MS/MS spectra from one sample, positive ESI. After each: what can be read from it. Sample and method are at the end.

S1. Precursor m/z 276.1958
124.075,0.005 (C7H10NO+)
136.112,0.006 (C9H14N+)
160.112,0.020 (C11H14N+)
162.128,0.006 (C11H16N+)
176.144,0.009 (C12H18N+)
188.106,0.007
192.102,0.008 (C11H14NO2+ loss of C6H12)
219.126,0.008 (C13H17NO2+•)
220.133,0.007 (C13H18NO2+ loss of C4H8)
230.119,0.006
231.115,0.006
234.149,0.006 (C14H20NO2+ loss of C3H6)
235.094,0.008
248.125,0.009
248.148,0.006
258.115,0.006
258.152,0.011
258.185,0.009 (C17H24NO+ loss of H2O)
276.196,1.000 (C17H26NO2+ (precursor))
Assignment: Ion C17H26NO2+, likely [M+H]+ of C17H25NO2; structure open. RT 261 s.

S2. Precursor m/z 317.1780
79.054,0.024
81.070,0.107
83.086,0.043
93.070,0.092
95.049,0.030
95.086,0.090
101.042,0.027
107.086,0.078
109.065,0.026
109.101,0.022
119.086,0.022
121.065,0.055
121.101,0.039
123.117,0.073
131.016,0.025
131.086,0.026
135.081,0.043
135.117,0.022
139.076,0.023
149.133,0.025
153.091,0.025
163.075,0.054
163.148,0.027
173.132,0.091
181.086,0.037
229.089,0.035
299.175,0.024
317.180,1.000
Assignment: Tentative formulas, best first: C16H29O4S+ (score 0.53, explains 100%). Top candidate: [M+H]+ of C16H28O4S. Under C16H29O4S+: fragment formulas: 229.089 C11H17O3S+, 181.086 C10H13O3+, 173.132 C13H17+, 163.148 C12H19+, 163.075 C10H11O2+, 153.091 C9H13O2+, 149.133 C11H17+, 139.076 C8H11O2+, 135.117 C10H15+, 135.081 C9H11O+, 131.086 C10H11+, 131.016 C5H7O2S+, 123.117 C9H15+, 121.101 C9H13+, 121.065 C8H9O+, 119.086 C9H11+, 109.101 C8H13+, 109.065 C7H9O+, 107.086 C8H11+, 101.042 C5H9S+, 95.086 C7H11+, 95.049 C6H7O+, 93.070 C7H9+, 83.086 C6H11+, 81.070 C6H9+, 79.054 C6H7+. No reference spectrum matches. RT 294 s.

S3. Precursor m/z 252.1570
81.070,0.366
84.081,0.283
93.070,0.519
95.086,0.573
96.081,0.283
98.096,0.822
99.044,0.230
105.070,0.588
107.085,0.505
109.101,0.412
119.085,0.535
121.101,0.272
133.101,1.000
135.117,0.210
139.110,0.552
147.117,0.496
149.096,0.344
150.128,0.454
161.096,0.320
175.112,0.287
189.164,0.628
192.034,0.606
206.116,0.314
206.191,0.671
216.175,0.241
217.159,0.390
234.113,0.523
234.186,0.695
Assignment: Mass differences fit C2H6O to 206.116. By mass alone: 109.101 C8H13+, 99.044 C5H7O2+, 98.096 C6H12N+, 96.081 C6H10N+, 95.086 C7H11+, 84.081 C5H10N+, 81.070 C6H9+. Often a marker: 84.081 (lysine or pipecolate immonium); isomers are possible. No formula scored well. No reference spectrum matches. RT 272 s.

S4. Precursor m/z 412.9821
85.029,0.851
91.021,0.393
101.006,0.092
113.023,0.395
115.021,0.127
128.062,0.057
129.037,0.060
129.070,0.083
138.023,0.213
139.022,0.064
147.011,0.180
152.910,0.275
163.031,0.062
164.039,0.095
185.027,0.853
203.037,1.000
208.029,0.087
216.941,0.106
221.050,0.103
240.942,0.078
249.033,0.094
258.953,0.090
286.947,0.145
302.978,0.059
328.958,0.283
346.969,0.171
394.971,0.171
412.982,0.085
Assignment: Likely metal adduct ion. RT 270 s.

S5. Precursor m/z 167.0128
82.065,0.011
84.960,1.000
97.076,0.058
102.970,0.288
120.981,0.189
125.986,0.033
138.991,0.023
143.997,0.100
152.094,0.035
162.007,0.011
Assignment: Likely inorganic or metal-containing ion. RT 292 s.

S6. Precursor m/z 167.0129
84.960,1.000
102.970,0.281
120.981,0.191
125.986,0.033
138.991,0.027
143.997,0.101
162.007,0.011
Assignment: Likely inorganic or metal-containing ion. RT 321 s.

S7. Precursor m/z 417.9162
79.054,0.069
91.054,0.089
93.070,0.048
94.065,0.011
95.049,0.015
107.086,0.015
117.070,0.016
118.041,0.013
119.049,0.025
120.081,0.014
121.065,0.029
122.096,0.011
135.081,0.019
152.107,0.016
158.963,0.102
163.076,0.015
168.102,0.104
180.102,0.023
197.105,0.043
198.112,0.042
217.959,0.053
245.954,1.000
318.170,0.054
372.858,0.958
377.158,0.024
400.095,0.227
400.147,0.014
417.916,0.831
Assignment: Likely inorganic or metal-containing ion. RT 282 s.

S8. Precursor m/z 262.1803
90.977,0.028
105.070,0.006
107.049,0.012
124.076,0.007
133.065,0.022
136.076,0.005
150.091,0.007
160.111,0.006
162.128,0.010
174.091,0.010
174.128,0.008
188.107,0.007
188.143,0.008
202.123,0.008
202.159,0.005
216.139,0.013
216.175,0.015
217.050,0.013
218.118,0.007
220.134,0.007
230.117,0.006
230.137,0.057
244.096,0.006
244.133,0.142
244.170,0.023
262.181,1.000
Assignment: Best ion formula, uncertain: C16H24NO2+. RT 275 s.

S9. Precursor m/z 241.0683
93.070,0.099 (C7H9+)
95.049,0.078 (C6H7O+)
95.086,0.136 (C7H11+)
97.065,0.082 (C6H9O+)
99.044,0.129 (C5H7O2+)
101.023,0.114 (C4H5O3+)
107.086,0.163
109.065,0.115 (C7H9O+)
121.065,0.080 (C8H9O+)
121.101,0.130
123.080,0.104 (C8H11O+)
135.080,0.089
135.117,0.105
137.096,0.110
139.075,0.088 (C8H11O2+)
149.097,0.079
159.065,0.420 (C7H11O4+ loss of C2H3NaO2)
159.117,0.132
163.112,0.170
165.091,0.107
177.091,0.090
177.127,0.169
181.047,1.000 (C7H10NaO4+ loss of C2H4O2)
181.086,0.079
181.123,0.091
205.123,0.141
223.133,0.916
241.068,0.981 (C9H14NaO6+ (precursor))
Assignment: Tentatively triacetin, CC(=O)OCC(COC(C)=O)OC(C)=O or a related isomer (C9H14O6, [M+Na]+). RT 299 s.
Ranked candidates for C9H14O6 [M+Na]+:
- triacetin, CC(=O)OCC(COC(C)=O)OC(C)=O (24%)
- something else (76%)

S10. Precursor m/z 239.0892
93.070,0.027 (C7H9+)
95.049,0.024 (C6H7O+)
107.086,0.036 (C8H11+)
109.065,0.037 (C7H9O+)
109.101,0.032 (C8H13+)
111.081,0.029 (C7H11O+)
119.085,0.032 (C9H11+)
123.081,0.026 (C8H11O+)
133.101,0.069
135.080,0.049 (C9H11O+)
137.060,0.029 (C8H9O2+)
137.096,0.051 (C9H13O+)
139.076,0.029 (C8H11O2+)
147.117,0.028
149.096,0.027
151.112,0.037
153.091,0.030 (C9H13O2+ loss of CH3NaO3)
161.096,0.075
163.075,0.031 (C10H11O2+ loss of H5NaO3)
165.091,0.082 (C10H13O2+ loss of H3NaO3)
175.112,0.070
179.106,0.092
181.087,0.034 (C10H13O3+ loss of H3NaO2)
193.122,0.071
203.107,0.050
207.114,0.072
221.117,0.105
239.089,1.000 (C10H16NaO5+ (precursor))
Assignment: Ion C10H16NaO5+, likely [M+Na]+ of C10H16O5; structure open. A better scan would help confirm this. RT 280 s.

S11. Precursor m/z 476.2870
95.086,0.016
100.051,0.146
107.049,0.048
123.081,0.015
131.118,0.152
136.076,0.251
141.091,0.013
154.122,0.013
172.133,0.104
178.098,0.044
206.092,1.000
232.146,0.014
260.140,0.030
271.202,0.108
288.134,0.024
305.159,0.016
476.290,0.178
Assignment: By mass alone: 172.133 C9H18NO2+, 136.076 C8H10NO+, 131.118 C6H15N2O+, 100.051 C3H6N3O+. Often a marker: 136.076 (tyrosine immonium); isomers are possible. Tentative formulas, best first: C24H38N5O5+ (score 0.19, explains 97%). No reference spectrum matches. RT 322 s.

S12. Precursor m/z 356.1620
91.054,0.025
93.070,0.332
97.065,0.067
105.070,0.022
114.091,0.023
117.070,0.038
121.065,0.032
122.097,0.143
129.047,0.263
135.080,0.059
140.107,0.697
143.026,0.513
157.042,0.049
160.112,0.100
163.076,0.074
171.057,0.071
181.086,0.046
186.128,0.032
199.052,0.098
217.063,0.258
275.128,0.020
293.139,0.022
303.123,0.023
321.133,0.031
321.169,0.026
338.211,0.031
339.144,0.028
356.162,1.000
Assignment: Reads as calcium adduct ion (CaC15H28N2O5+). RT 319 s.

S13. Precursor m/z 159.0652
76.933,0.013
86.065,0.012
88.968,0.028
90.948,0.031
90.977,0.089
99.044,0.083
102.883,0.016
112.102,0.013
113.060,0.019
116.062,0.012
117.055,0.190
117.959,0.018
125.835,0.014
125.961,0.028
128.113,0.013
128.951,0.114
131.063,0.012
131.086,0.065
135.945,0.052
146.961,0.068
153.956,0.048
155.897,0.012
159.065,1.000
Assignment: Best ion formula, uncertain: C7H11O4+. RT 302 s.

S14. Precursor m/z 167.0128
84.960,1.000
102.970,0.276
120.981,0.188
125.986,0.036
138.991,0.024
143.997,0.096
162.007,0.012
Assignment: Likely inorganic or metal-containing ion. RT 344 s.

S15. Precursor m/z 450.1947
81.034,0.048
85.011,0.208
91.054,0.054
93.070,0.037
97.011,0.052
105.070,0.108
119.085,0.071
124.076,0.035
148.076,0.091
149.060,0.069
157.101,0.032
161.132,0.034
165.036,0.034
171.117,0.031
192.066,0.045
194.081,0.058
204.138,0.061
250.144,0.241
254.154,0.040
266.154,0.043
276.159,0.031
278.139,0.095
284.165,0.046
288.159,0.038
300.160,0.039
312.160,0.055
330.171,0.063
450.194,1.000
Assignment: Tentative formulas, best first: C23H32NO6S+ (score 0.76, explains 100%). Under C23H32NO6S+: peaks explained: 330.171 C19H24NO4+, 300.160 C18H22NO3+, 288.159 C17H22NO3+, 284.165 C18H22NO2+, 278.139 C15H20NO4+, 276.159 C16H22NO3+, 266.154 C18H20NO+, 254.154 C17H20NO+, 250.144 C14H20NO3+, 204.138 C13H18NO+, 194.081 C10H12NO3+, 192.066 C10H10NO3+, 171.117 C13H15+, 165.036 C9H9OS+, 161.132 C12H17+, 157.101 C12H13+, 149.060 C9H9O2+, 148.076 C9H10NO+, 124.076 C7H10NO+, 119.085 C9H11+, 105.070 C8H9+, 97.011 C5H5S+, 93.070 C7H9+, 91.054 C7H7+, 85.011 C4H5S+, 81.034 C5H5O+. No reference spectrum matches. RT 291 s.

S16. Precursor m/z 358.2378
86.097,0.137 (C5H12N+)
109.065,0.010 (C7H9O+)
111.081,0.010 (C7H11O+)
123.080,0.010 (C8H11O+)
145.023,0.017
145.101,0.013 (C11H13+)
148.112,0.114 (C10H14N+)
171.117,0.011 (C13H15+)
176.118,0.013
187.111,0.009 (C13H15O+)
191.107,0.012 (C12H15O2+)
199.181,0.059
210.186,0.009 (C13H24NO+)
217.121,0.010
227.176,0.015
245.181,0.015
277.142,0.012
305.139,0.014
309.132,0.010
314.213,0.009
314.248,0.013 (C21H32NO+ loss of CO2)
317.102,0.013
317.143,0.029
323.112,0.015
323.149,0.015
340.192,0.010
340.227,0.018 (C22H30NO2+ loss of H2O)
358.238,1.000 (C22H32NO3+ (precursor))
Assignment: Best ion formula, uncertain: C22H32NO3+. RT 309 s.

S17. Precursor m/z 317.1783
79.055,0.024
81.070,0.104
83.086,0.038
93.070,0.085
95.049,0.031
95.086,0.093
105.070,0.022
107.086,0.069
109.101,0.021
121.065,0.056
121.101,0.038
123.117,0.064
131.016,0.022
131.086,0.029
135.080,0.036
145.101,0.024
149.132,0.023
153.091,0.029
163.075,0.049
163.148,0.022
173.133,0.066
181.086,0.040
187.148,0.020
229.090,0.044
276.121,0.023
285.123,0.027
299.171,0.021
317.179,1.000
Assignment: By mass alone: 173.133 C13H17+, 163.148 C12H19+, 153.091 C9H13O2+, 149.132 C11H17+, 145.101 C11H13+, 131.086 C10H11+, 123.117 C9H15+, 121.101 C9H13+, 109.101 C8H13+, 107.086 C8H11+, 105.070 C8H9+, 95.086 C7H11+, 95.049 C6H7O+, 93.070 C7H9+, 83.086 C6H11+, 81.070 C6H9+, 79.055 C6H7+. Tentative formulas, best first: C16H29O4S+ (score 0.44, explains 93%). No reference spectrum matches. RT 264 s.

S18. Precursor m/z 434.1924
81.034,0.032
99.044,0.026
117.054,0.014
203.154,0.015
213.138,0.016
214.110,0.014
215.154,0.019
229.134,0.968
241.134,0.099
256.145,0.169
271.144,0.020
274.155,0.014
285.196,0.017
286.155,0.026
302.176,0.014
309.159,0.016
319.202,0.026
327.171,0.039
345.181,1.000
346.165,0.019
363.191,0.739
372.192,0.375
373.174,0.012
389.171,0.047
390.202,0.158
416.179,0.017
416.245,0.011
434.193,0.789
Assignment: Mass differences fit CO2 to 390.202. Tentative formulas, best first: C21H28N3O7+ (score 0.74, explains 98%). Top candidate: [M+H]+ of C21H27N3O7. Under C21H28N3O7+: peaks explained: 390.202 C20H28N3O5+, 389.171 C20H25N2O6+, 372.192 C20H26N3O4+, 363.191 C19H27N2O5+, 345.181 C19H25N2O4+, 256.145 C15H18N3O+, 241.134 C15H17N2O+, 229.134 C14H17N2O+. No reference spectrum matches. RT 305 s.

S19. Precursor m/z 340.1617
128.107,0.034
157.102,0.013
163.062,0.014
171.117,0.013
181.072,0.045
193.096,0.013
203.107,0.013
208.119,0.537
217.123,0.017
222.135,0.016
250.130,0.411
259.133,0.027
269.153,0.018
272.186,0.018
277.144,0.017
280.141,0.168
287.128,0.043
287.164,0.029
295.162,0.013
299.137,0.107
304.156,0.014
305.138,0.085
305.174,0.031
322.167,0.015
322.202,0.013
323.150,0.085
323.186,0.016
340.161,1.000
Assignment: Mass differences fit C2H4O2 to 280.141, C5H8O4 to 208.119. By mass alone: 128.107 C7H14NO+. No formula scored well. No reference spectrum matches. RT 262 s.

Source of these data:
Source given for the study: environmental samples
Instrument: Q Exactive
This injection: extract: solid phase extraction (PPL), methanol; material: dissolved organic matter from seawater (PPL extract); setting: oxycline; method: C18 reverse phase, Q Exactive, positive ESI
Title: Lab ETNP 2017 and 2018
